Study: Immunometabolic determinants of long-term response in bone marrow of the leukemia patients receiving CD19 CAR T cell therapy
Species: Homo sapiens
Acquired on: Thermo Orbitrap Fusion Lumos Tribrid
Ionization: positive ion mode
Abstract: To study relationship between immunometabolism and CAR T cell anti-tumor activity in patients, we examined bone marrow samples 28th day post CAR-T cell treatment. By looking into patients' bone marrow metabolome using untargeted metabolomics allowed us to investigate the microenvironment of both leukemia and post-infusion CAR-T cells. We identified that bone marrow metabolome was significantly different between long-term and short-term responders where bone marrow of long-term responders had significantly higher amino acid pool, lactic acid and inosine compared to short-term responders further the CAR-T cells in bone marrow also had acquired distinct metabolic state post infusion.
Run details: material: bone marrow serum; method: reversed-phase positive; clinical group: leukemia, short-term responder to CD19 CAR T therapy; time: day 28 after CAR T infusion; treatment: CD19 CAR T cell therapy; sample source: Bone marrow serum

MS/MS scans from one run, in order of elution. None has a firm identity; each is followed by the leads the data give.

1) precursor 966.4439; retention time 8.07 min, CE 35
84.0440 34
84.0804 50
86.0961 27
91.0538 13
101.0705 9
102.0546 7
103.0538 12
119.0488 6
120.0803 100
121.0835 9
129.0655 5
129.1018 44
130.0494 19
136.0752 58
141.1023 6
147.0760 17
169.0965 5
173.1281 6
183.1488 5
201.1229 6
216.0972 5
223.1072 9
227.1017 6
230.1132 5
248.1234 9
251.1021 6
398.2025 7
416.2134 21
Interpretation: No formula scored well. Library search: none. The spectrum may be mixed.

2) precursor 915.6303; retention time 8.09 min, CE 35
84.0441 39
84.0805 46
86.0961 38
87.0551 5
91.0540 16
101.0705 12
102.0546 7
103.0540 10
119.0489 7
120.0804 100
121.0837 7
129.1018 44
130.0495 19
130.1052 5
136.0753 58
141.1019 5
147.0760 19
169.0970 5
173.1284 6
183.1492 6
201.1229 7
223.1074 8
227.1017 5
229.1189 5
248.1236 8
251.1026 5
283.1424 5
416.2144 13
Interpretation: No formula scored well. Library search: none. The spectrum may be mixed.

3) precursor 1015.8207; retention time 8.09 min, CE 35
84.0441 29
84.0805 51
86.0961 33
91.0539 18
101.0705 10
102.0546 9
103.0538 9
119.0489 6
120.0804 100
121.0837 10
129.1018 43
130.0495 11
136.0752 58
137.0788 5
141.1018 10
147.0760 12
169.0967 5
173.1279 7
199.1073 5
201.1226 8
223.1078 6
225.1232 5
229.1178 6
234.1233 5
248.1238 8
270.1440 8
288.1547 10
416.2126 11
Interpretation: No formula scored well. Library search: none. The spectrum may be mixed.

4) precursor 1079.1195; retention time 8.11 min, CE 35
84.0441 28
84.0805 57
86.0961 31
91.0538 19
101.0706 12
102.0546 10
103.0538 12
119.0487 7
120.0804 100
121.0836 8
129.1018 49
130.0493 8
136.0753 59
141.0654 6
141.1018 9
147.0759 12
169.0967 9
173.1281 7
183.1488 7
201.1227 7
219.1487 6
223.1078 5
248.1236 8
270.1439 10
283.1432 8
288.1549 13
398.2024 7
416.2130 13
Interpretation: No formula scored well. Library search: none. The spectrum may be mixed.

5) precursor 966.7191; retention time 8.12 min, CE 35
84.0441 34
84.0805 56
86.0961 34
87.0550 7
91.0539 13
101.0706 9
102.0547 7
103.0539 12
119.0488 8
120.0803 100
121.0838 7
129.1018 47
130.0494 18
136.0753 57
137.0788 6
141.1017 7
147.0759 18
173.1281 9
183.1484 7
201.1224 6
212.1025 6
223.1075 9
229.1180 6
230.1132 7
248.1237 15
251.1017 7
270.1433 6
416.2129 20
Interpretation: No formula scored well. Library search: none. The spectrum may be mixed.

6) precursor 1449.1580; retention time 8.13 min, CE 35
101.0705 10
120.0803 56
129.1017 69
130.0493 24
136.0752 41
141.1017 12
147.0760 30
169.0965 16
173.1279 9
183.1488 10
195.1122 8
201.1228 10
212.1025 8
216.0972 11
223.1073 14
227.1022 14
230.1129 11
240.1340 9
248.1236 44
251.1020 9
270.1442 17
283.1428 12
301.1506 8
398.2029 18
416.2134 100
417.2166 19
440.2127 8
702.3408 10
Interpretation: No formula scored well. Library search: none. The spectrum may be mixed.

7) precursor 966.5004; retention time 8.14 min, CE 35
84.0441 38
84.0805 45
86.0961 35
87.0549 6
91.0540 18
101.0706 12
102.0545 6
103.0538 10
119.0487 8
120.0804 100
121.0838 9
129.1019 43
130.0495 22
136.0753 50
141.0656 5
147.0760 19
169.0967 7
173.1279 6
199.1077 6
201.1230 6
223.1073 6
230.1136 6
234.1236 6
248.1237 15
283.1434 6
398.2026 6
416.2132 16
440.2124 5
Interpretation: No formula scored well. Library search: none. The spectrum may be mixed.

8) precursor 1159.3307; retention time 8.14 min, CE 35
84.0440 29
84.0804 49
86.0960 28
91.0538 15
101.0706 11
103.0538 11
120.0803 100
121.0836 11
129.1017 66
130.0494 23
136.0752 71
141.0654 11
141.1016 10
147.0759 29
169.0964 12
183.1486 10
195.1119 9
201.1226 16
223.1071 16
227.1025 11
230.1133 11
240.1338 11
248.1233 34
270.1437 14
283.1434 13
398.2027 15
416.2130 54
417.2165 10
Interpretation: No formula scored well. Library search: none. The spectrum may be mixed.

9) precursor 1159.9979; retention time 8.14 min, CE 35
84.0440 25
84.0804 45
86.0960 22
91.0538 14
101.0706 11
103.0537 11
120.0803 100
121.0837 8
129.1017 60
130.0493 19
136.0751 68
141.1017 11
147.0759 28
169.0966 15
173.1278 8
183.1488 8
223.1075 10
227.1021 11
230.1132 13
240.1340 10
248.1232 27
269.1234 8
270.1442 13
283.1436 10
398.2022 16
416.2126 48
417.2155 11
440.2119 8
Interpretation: No formula scored well. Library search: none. The spectrum may be mixed.

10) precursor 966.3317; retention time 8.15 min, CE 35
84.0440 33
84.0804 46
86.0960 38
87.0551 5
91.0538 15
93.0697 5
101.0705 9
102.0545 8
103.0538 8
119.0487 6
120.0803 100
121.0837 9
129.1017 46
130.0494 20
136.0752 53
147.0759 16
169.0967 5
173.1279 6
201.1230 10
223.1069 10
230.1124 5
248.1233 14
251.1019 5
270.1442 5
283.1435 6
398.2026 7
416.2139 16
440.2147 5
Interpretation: Likely multiply charged ion. This ion alone may not settle the call. (p = 0.90) The spectrum may be mixed.

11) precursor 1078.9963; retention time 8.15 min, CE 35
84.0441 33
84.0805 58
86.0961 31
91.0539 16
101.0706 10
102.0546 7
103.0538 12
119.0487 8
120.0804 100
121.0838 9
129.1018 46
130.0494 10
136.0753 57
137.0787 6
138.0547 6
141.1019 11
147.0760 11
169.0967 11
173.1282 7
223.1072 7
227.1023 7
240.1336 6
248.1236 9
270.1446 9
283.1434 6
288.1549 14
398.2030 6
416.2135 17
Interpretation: No formula scored well. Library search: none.

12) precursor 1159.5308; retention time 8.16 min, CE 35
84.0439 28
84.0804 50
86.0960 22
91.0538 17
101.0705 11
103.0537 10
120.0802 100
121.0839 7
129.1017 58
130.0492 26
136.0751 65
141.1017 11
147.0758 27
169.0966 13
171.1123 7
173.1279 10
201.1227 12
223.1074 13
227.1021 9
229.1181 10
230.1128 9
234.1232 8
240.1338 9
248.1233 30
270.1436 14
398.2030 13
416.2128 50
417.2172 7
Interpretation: No formula scored well. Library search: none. The spectrum may be mixed.

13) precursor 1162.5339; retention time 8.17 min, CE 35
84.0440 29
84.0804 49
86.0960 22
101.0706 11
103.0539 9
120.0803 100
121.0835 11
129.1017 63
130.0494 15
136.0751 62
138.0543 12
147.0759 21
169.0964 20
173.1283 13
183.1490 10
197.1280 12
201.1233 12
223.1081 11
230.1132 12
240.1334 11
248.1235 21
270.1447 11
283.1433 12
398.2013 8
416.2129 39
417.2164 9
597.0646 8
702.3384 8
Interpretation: No formula scored well. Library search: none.

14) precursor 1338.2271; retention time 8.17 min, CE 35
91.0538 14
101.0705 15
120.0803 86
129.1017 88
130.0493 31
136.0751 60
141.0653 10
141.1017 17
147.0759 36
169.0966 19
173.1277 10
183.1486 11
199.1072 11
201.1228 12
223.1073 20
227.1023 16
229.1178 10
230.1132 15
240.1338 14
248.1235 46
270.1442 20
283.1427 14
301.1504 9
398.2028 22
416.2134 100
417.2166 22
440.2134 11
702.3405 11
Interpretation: No formula scored well. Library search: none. The spectrum may be mixed.

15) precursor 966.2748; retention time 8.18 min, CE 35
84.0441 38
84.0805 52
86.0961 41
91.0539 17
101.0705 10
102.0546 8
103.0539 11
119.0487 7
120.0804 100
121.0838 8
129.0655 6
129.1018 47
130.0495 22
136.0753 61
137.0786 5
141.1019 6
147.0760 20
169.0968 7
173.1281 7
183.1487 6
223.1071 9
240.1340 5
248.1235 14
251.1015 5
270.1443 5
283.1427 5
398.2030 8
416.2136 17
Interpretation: No formula scored well. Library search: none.
